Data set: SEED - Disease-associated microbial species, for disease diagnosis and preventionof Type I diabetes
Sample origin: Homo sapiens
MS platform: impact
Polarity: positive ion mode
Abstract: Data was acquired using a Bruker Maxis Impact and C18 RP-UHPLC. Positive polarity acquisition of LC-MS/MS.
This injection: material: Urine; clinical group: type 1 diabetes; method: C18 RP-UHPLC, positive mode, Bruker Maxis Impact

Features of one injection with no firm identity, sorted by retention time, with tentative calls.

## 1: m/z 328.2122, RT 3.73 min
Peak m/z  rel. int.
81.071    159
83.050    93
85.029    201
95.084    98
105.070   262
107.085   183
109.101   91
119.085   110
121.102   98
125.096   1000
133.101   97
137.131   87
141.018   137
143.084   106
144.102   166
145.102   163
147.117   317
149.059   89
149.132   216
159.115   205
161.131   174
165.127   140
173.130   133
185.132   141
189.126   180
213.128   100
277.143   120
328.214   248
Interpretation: Tentative composition C17H30NO5+.
Fragment ions: 81.071: C6H9+; 83.050: C5H7O+; 85.029: C4H5O2+; 95.084: C7H11+; 105.070: C8H9+; 107.085: C8H11+; 109.101: C8H13+; 119.085: C9H11+; 121.102: C9H13+; 125.096: C8H13O+; 133.101: C10H13+; 137.131: C10H17+; 141.018: C6H5O4+; 143.084: C11H11+; 144.102: C7H14NO2+; 145.102: C11H13+; 147.117: C11H15+; 149.059: C9H9O2+; 149.132: C11H17+; 159.115: C12H15+; 161.131: C12H17+; 165.127: C11H17O+; 173.130: C13H17+; 185.132: C14H17+; 213.128: C15H17O+; 328.214: precursor

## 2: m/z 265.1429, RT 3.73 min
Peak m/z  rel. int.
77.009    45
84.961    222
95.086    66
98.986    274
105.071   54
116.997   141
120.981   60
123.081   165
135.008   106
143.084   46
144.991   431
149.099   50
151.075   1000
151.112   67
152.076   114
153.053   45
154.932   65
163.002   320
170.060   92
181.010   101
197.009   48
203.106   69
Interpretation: C15H21O4+; most likely C15H20O4 as [M+H]+. No structure assigned. Much of the strong signal is not assigned to this ion.

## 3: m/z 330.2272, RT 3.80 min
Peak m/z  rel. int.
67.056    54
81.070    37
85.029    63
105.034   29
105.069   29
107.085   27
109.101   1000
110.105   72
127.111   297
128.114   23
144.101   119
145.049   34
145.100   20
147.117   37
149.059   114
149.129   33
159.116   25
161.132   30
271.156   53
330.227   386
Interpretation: C17H32NO5+; most likely C17H31NO5 as [M+H]+. No structure assigned.
Fragment ions: 67.056: C5H7+; 85.029: C4H5O2+; 109.101: C8H13+; 127.111: C8H15O+; 144.101: C7H14NO2+; 149.059: C9H9O2+; 271.156: C14H23O5+ loss of C3H9N; 330.227: precursor

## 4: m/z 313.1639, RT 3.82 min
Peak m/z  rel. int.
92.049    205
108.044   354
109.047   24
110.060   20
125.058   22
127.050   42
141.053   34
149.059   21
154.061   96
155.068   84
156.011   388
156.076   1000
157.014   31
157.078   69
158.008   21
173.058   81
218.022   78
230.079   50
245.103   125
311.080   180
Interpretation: Tentative composition C16H25O6+. A better scan would help confirm this. Much of the strong signal is not assigned to this ion.

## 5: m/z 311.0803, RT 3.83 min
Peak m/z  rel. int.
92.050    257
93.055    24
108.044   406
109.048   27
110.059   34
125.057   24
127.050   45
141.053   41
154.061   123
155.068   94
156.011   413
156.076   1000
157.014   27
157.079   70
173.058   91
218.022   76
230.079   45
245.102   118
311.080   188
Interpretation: [M+H]+ of C12H14N4O4S, probably Sulfadimethoxine, COc1cc(NS(=O)(=O)c2ccc(N)cc2)nc(OC)n1. Likely class: Benzene and substituted derivatives.
Chance of each structure for C12H14N4O4S [M+H]+: Sulfadimethoxine, COc1cc(NS(=O)(=O)c2ccc(N)cc2)nc(OC)n1 (79%); sulphamoprine, COc1cc(OC)nc(NS(=O)(=O)c2ccc(N)cc2)n1 (9%); Sulfadoxine, COc1ncnc(NS(=O)(=O)c2ccc(N)cc2)c1OC (5%); other (7%)
Fragment ions: 92.050: C6H6N+; 108.044: C6H6NO+; 127.050: C5H7N2O2+; 154.061: C6H8N3O2+; 156.011: C6H6NO2S+; 156.076: C6H10N3O2+; 218.022: C6H8N3O4S+ loss of C6H7N; 245.102: C12H13N4O2+ loss of H2O2S; 311.080: precursor

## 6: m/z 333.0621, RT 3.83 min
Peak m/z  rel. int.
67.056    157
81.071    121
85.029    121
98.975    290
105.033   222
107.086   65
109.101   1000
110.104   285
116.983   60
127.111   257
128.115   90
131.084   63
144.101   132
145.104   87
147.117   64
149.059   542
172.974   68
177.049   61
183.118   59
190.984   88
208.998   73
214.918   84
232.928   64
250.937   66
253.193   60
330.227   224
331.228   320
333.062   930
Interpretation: Tentatively Sulfadimethoxine, COc1cc(NS(=O)(=O)c2ccc(N)cc2)nc(OC)n1 (C12H14N4O4S, [M+Na]+). Likely class: Benzene and substituted derivatives. Another ion of the same compound would help confirm this.
Fragment ions: 67.056: C5H7+; 81.071: C6H9+; 85.029: C4H5O2+; 98.975: H3O4S+; 105.033: C7H5O+; 107.086: C8H11+; 109.101: C8H13+; 149.059: C9H9O2+; 208.998: C6H6N2NaO3S+; 333.062: precursor

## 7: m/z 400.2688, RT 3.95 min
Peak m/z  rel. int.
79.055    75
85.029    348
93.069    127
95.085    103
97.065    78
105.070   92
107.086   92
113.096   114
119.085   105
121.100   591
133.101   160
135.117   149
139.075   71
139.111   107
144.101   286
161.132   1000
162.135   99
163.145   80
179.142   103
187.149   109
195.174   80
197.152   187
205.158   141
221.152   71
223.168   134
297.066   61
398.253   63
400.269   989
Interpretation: Tentatively the lipid CAR 14:2;O2 (C21H37NO6, [M+H]+).
Fragment ions: 79.055: C6H7+; 85.029: C4H5O2+; 93.069: C7H9+; 95.085: C7H11+; 97.065: C6H9O+; 105.070: C8H9+; 107.086: C8H11+; 113.096: C7H13O+; 119.085: C9H11+; 121.100: C9H13+; 133.101: C10H13+; 135.117: C10H15+; 139.075: C8H11O2+; 139.111: C9H15O+; 144.101: C7H14NO2+; 161.132: C12H17+; 179.142: C12H19O+; 187.149: C14H19+; 195.174: C13H23O+; 197.152: C12H21O2+; 205.158: C14H21O+; 221.152: C14H21O2+; 223.168: C14H23O2+; 400.269: precursor

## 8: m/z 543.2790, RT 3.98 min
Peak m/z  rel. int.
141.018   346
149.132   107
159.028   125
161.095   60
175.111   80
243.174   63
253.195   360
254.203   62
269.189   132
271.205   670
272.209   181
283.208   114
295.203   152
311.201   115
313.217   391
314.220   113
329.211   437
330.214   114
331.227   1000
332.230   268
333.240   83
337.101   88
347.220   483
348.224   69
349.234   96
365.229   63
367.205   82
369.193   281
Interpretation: C27H43O11+; most likely C27H42O11 as [M+H]+. No structure assigned.
Chance of each structure for C27H42O11 [M+H]+: Cortolone-3-glucuronide, CC12CC(OC3OC(C(=O)O)C(O)C(O)C3O)CCC1CCC1C2C(=O)CC2(C)C1CCC2(O)C(O)CO (27%); CC12CCC(O)CC1CCC1C2C(O)CC2(C)C1CCC2(O)C(=O)COC1OC(C(=O)O)C(O)C(O)C1O (10%); CC12CCC(OC3OC(C(=O)O)C(O)C(O)C3O)CC1CCC1C2C(=O)CC2(C)C1CCC2(O)C(O)CO (9%); CC12CCC(O)CC1CCC1C2C(=O)CC2(C)C1CCC2(OC(=O)C(O)C(O)C(O)C(O)CO)C(=O)CO (5%); other (49%)
Fragment ions: 141.018: C6H5O4+; 149.132: C11H17+; 159.028: C6H7O5+; 161.095: C11H13O+; 175.111: C12H15O+; 243.174: C17H23O+; 253.195: C19H25+; 269.189: C19H25O+; 271.205: C19H27O+; 283.208: C20H27O+; 295.203: C21H27O+; 311.201: C14H31O7+; 313.217: C21H29O2+; 329.211: C21H29O3+; 331.227: C21H31O3+; 333.240: C21H33O3+; 347.220: C21H31O4+; 349.234: C21H33O4+; 365.229: C21H33O5+; 369.193: C19H29O7+

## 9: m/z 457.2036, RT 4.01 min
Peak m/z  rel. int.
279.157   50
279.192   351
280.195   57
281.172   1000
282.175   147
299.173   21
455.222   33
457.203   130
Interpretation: C20H34NaO10+; most likely C20H34O10 as [M+Na]+. No structure assigned. Another ion of the same compound would help confirm this.
Fragment ions: 281.172: C14H26NaO4+; 457.203: precursor

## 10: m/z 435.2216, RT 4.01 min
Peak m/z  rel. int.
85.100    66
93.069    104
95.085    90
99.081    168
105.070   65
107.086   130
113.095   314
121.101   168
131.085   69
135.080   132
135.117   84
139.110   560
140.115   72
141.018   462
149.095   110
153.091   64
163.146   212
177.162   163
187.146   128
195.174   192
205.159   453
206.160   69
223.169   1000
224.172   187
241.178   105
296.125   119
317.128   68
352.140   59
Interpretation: C20H35O10+; most likely C20H34O10 as [M+H]+. No structure assigned.
Fragment ions: 85.100: C6H13+; 93.069: C7H9+; 95.085: C7H11+; 99.081: C6H11O+; 105.070: C8H9+; 107.086: C8H11+; 113.095: C7H13O+; 121.101: C9H13+; 131.085: C10H11+; 135.080: C9H11O+; 135.117: C10H15+; 139.110: C9H15O+; 141.018: C6H5O4+; 149.095: C10H13O+; 153.091: C9H13O2+; 163.146: C12H19+; 177.162: C13H21+; 187.146: C14H19+; 195.174: C13H23O+; 205.159: C14H21O+; 223.169: C14H23O2+; 241.178: C14H25O3+

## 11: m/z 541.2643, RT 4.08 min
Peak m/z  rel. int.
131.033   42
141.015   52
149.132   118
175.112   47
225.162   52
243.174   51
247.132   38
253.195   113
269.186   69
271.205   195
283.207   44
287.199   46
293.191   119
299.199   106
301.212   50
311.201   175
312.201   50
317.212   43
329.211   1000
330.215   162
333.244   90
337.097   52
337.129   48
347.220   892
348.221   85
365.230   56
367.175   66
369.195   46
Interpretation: [M+H]+ of C27H40O11; a weak lead is CC12CCC(OC3OC(C(=O)O)C(O)C(O)C3O)CC1CCC1C2C(=O)CC2(C)C1CCC2(O)C(=O)CO or something close to it. Likely class: Steroids and steroid derivatives.
Chance of each structure for C27H40O11 [M+H]+: CC12CCC(OC3OC(C(=O)O)C(O)C(O)C3O)CC1CCC1C2C(=O)CC2(C)C1CCC2(O)C(=O)CO (33%); CC12CCC(O)CC1CCC1C2C(=O)CC2(C)C1CCC2(O)C(=O)COC1OC(C(=O)O)C(O)C(O)C1O (23%); other (44%)
Fragment ions: 131.033: C5H7O4+; 149.132: C11H17+; 175.112: C12H15O+; 225.162: C17H21+; 243.174: C17H23O+; 253.195: C19H25+; 269.186: C19H25O+; 271.205: C19H27O+; 283.207: C20H27O+; 287.199: C19H27O2+; 299.199: C20H27O2+; 301.212: C20H29O2+; 317.212: C20H29O3+; 329.211: C21H29O3+; 333.244: C21H33O3+; 337.129: C17H21O7+; 347.220: C21H31O4+; 365.230: C21H33O5+; 367.175: C19H27O7+

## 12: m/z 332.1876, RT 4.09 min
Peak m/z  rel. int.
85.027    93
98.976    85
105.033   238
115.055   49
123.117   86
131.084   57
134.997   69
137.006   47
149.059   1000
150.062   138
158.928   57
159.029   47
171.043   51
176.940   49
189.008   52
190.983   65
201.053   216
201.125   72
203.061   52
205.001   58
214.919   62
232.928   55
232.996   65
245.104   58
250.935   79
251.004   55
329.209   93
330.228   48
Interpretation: Tentative composition C19H26NO4+.
Fragment ions: 85.027: C4H5O2+; 105.033: C7H5O+; 115.055: C9H7+; 123.117: C9H15+; 131.084: C10H11+; 149.059: C9H9O2+; 171.043: C11H7O2+; 201.053: C12H9O3+; 201.125: C14H17O+

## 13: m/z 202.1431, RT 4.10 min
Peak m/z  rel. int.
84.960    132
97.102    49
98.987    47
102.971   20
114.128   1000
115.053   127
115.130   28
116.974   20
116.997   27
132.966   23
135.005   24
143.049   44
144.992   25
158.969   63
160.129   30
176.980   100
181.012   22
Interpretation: [M+H]+ of C10H19NO3, probably N-Acetylaminooctanoic acid, CCCCCCC(NC(C)=O)C(=O)O.
Chance of each structure for C10H19NO3 [M+H]+: N-Acetylaminooctanoic acid, CCCCCCC(NC(C)=O)C(=O)O (74%); other (26%)
Fragment ions: 97.102: C7H13+; 114.128: C7H16N+ loss of C3H4O3

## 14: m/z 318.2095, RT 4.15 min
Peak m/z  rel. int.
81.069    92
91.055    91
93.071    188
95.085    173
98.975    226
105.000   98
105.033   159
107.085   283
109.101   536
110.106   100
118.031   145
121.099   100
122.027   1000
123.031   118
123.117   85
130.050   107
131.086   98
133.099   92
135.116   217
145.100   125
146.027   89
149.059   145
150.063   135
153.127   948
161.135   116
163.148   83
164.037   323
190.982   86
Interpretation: Tentative composition C16H32NO3S+. A better scan would help confirm this.
Fragment ions: 81.069: C6H9+; 91.055: C7H7+; 93.071: C7H9+; 95.085: C7H11+; 105.000: C3H5O2S+; 105.033: C7H5O+; 107.085: C8H11+; 109.101: C8H13+; 123.117: C9H15+; 131.086: C10H11+; 133.099: C10H13+; 135.116: C10H15+; 145.100: C11H13+; 149.059: C9H9O2+; 153.127: C10H17O+; 161.135: C9H21S+; 163.148: C12H19+; 164.037: C5H10NO3S+

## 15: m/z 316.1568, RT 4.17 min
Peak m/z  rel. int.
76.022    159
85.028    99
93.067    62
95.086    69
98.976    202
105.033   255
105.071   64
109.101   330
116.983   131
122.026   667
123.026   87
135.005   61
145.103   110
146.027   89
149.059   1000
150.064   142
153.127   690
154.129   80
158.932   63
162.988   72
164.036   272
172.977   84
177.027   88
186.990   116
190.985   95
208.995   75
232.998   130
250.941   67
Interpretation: Tentative composition C18H22NO4+. Another ion of the same compound would help confirm this.
Fragment ions: 85.028: C4H5O2+; 95.086: C7H11+; 105.033: C7H5O+; 105.071: C8H9+; 109.101: C8H13+; 149.059: C9H9O2+; 153.127: C10H17O+

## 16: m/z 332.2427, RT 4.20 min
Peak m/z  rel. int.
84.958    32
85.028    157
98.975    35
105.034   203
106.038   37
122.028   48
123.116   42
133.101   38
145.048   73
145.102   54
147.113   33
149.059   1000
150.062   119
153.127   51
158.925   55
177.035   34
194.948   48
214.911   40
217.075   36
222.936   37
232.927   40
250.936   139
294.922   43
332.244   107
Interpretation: The ion is C17H34NO5+. A better scan would help confirm this.
Fragment ions: 85.028: C4H5O2+; 105.034: C7H5O+; 123.116: C9H15+; 145.048: C6H9O4+; 145.102: C11H13+; 149.059: C9H9O2+; 153.127: C10H17O+; 332.244: precursor

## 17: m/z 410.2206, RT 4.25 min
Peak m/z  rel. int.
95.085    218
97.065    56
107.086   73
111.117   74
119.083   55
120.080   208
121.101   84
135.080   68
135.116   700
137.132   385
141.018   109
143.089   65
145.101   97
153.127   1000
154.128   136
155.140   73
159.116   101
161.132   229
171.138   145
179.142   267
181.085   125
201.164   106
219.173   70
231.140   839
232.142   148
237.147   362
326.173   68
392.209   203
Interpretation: C18H36NO7S+; most likely C18H35NO7S as [M+H]+. No structure assigned. A better scan would help confirm this.
Fragment ions: 95.085: C7H11+; 97.065: C6H9O+; 107.086: C8H11+; 111.117: C8H15+; 120.080: C8H10N+; 121.101: C9H13+; 135.080: C9H11O+; 135.116: C10H15+; 137.132: C10H17+; 141.018: C6H5O4+; 143.089: C8H15S+; 145.101: C11H13+; 153.127: C10H17O+; 159.116: C12H15+; 161.132: C12H17+; 171.138: C10H19O2+; 179.142: C12H19O+; 181.085: C10H13O3+; 201.164: C15H21+; 219.173: C15H23O+; 231.140: C12H23O2S+; 392.209: C18H34NO6S+ loss of H2O

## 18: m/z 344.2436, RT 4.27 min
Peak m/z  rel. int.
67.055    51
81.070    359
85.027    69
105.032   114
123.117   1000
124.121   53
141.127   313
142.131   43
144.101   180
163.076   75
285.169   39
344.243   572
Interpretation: C18H34NO5+; most likely C18H33NO5 as [M+H]+. No structure assigned.
Fragment ions: 67.055: C5H7+; 81.070: C6H9+; 85.027: C4H5O2+; 105.032: C7H5O+; 123.117: C9H15+; 141.127: C9H17O+; 144.101: C7H14NO2+; 163.076: C10H11O2+; 344.243: precursor

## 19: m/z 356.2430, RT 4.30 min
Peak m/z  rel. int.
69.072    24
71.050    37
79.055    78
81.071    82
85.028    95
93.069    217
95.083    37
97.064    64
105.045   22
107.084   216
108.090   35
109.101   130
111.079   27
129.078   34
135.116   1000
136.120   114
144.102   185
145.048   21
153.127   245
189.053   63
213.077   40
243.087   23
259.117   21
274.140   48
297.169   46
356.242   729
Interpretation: C19H34NO5+; most likely C19H33NO5 as [M+H]+. No structure assigned.
Fragment ions: 79.055: C6H7+; 81.071: C6H9+; 85.028: C4H5O2+; 93.069: C7H9+; 97.064: C6H9O+; 107.084: C8H11+; 109.101: C8H13+; 135.116: C10H15+; 144.102: C7H14NO2+; 153.127: C10H17O+; 189.053: C11H9O3+; 213.077: C10H13O5+; 297.169: C16H25O5+ loss of C3H9N; 356.242: precursor
